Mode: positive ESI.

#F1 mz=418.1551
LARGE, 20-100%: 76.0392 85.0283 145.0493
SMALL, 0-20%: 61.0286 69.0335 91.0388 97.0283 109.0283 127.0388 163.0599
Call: Ranked ion formulas (unconfirmed): C14H28NO13+ 0.89. Under C14H28NO13+: fragment formulas: 163.0599 C6H11O5+, 145.0493 C6H9O4+, 127.0388 C6H7O3+, 97.0283 C5H5O2+, 91.0388 C3H7O3+, 85.0283 C4H5O2+. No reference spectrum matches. RT = 0.3 min

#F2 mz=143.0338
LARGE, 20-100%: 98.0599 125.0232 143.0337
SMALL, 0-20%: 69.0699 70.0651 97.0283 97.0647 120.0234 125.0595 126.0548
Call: Mass differences fit H2O to 125.0232, CH2O2 to 97.0283. Small ions: 125.0232 C6H5O3+, 97.0283 C5H5O2+. Formula: undetermined. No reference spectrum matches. RT = 0.4 min

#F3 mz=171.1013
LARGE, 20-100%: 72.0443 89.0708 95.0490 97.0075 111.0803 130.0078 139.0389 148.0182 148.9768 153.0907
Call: Likely formula C9H14O3 ([M+H]+, ion C9H15O3+). RT = 0.6 min

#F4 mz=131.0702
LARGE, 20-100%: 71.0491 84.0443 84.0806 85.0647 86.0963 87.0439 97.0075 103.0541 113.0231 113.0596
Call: Mass differences fit H2O to 113.0596, CH2O2 to 85.0647, C2H4O2 to 71.0491. Small ions: 113.0596 C6H9O2+, 87.0439 C4H7O2+, 85.0647 C5H9O+, 84.0443 C4H6NO+, 71.0491 C4H7O+. Formula: undetermined. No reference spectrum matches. RT = 0.5 min

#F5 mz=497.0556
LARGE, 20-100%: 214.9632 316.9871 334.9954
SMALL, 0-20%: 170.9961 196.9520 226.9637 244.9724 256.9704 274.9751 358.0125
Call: Reads as inorganic or metal-containing ion. Confidence 0.80. RT = 0.3 min

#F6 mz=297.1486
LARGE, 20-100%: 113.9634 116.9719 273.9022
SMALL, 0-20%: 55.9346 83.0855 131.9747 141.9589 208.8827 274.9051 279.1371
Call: Ion formula probably C19H21O3+. This scan alone may not settle the call. Much of the strong signal is not assigned to this ion. RT = 0.2 min

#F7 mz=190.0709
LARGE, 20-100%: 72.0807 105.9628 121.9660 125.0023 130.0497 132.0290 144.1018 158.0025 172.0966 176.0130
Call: Likely formula C7H11NO5 ([M+H]+, ion C7H12NO5+). RT = 0.4 min

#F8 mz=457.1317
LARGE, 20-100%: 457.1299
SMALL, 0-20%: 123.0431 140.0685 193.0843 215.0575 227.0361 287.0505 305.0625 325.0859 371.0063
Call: Ion formula C18H26NaO12+; adduct and structure open. This scan alone may not settle the call. RT = 0.6 min

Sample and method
Source given for the study: built environment
MS platform: Q Exactive
This injection: material: cloth surface swab; setting: teaching building; extract: 50% ethanol; surface location: elevatorFloor; method: C18 positive ESI Q Exactive Plus
Dataset: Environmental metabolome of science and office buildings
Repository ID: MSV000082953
